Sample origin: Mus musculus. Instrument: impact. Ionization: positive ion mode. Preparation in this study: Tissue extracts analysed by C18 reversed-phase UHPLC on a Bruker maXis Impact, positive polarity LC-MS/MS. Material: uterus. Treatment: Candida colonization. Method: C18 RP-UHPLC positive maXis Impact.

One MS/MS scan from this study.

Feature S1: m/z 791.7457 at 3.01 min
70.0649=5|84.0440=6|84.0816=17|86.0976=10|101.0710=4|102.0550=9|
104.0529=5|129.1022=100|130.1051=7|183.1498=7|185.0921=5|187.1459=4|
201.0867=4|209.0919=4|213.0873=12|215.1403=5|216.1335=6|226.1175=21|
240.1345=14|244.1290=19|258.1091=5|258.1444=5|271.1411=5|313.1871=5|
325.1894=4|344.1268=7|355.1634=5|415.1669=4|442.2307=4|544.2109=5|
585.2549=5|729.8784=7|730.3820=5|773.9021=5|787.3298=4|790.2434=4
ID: Fragments with one fitting formula: 129.1022 C6H13N2O+, 102.0550 C4H8NO2+, 84.0440 C4H6NO+.
